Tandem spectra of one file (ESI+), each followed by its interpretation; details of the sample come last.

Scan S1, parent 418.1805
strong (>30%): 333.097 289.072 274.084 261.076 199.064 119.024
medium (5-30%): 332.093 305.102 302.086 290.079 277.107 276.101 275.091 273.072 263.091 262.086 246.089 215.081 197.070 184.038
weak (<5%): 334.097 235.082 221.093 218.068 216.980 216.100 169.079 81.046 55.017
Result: Ranked ion formulas (unconfirmed): C17H28N3O9+ (94% of fragment height). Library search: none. It comes off at 265 s.

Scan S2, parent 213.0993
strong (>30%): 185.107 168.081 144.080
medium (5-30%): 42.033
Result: Ion C13H13N2O+, likely [M+H]+ of C13H12N2O; structure open. It comes off at 278 s.

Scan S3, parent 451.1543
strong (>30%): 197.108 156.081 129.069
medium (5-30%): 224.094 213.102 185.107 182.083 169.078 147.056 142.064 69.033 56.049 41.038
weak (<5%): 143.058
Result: Low-mass fragments fit 156.081 C11H10N+, 56.049 C3H6N+, 41.038 C3H5+. No formula scored well. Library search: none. It comes off at 285 s.

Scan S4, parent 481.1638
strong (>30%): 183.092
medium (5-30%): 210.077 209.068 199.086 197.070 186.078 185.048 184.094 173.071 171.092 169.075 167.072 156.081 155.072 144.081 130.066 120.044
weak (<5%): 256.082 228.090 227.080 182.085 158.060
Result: Low-mass fragments fit 156.081 C11H10N+, 144.081 C10H10N+, 130.066 C9H8N+. No formula scored well. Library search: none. It comes off at 273 s.

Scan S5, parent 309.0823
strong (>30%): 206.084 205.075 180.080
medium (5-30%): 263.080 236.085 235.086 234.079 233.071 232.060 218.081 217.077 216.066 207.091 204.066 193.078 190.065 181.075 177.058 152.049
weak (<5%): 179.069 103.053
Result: Probably not a sample metabolite as such: calcium adduct ion, CaC14H21O3S+. It comes off at 261 s.

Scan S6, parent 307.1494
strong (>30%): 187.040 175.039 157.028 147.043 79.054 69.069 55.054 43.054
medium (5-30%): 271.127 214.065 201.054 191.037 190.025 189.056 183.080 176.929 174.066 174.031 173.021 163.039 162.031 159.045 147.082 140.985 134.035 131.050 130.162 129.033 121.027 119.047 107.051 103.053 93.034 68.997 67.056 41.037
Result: Low-mass fragments fit 93.034 C6H5O+, 79.054 C6H7+, 69.069 C5H9+, 55.054 C4H7+, 43.054 C3H7+. No formula scored well. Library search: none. It comes off at 289 s.

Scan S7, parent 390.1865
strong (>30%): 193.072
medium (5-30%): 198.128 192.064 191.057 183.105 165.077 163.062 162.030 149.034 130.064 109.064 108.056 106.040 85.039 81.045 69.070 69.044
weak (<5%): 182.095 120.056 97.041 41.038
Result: Low-mass fragments fit 130.064 C9H8N+, 85.039 C3H5N2O+, 81.045 C4H5N2+, 69.070 C5H9+, 69.044 C3H5N2+. Commonly read as 130.064 (indole methylene), though other structures fit. No formula scored well. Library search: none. It comes off at 289 s.

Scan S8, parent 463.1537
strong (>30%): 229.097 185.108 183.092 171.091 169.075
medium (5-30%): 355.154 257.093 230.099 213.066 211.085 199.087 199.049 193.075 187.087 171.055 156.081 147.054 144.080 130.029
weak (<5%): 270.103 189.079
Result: Low-mass fragments fit 156.081 C11H10N+, 144.080 C10H10N+. No formula scored well. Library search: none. It comes off at 286 s.

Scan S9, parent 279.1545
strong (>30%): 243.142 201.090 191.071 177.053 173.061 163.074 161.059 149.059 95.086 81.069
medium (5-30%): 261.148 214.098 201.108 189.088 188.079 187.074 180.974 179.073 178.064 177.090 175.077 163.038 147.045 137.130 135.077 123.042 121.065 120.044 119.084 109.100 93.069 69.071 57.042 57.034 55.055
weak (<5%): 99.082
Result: Mass differences fit C6H6 to 201.108. Low-mass fragments fit 109.100 C8H13+, 95.086 C7H11+, 81.069 C6H9+, 57.034 C3H5O+, 55.055 C4H7+. No formula scored well. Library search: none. It comes off at 257 s.

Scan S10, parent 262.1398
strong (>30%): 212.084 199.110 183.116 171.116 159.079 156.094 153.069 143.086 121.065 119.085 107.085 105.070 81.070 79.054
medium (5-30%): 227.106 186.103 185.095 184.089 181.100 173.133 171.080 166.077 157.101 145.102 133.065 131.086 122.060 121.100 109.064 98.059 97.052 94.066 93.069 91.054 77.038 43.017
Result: Low-mass fragments fit 119.085 C9H11+, 105.070 C8H9+, 91.054 C7H7+, 81.070 C6H9+, 79.054 C6H7+. Commonly read as 91.054 (benzyl or tropylium), though other structures fit. No formula scored well. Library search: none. It comes off at 260 s.

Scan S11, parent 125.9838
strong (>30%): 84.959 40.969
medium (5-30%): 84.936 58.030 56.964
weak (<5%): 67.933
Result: Reads as inorganic or metal-containing ion. It comes off at 256 s.

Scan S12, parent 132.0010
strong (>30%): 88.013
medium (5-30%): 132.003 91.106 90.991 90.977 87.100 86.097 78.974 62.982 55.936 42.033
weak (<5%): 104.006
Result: Reads as inorganic or metal-containing ion. A better scan would help confirm this. It comes off at 268 s.

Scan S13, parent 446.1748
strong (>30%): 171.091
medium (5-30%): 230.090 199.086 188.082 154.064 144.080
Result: Low-mass fragments fit 171.091 C11H11N2+, 144.080 C10H10N+. Ranked ion formulas (unconfirmed): C18H28N3O10+ (95% of fragment height). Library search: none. It comes off at 279 s.

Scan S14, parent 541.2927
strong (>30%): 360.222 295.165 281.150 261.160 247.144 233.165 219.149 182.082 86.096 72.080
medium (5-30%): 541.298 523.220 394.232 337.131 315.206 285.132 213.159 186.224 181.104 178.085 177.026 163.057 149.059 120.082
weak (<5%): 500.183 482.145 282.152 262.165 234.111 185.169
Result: Low-mass fragments fit 120.082 C8H10N+, 86.096 C5H12N+, 72.080 C4H10N+. Commonly read as 86.096 (leucine or isoleucine immonium), though other structures fit. Ranked ion formulas (unconfirmed): C27H45N2O7S+ (95% of fragment height). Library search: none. It comes off at 268 s.

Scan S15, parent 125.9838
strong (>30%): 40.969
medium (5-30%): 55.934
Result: Reads as inorganic or metal-containing ion. A better scan would help confirm this. It comes off at 252 s.

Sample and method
Organism: Penicillium atrosanguineum
MS platform: 6545 Q-TOF LC/MS
Preparation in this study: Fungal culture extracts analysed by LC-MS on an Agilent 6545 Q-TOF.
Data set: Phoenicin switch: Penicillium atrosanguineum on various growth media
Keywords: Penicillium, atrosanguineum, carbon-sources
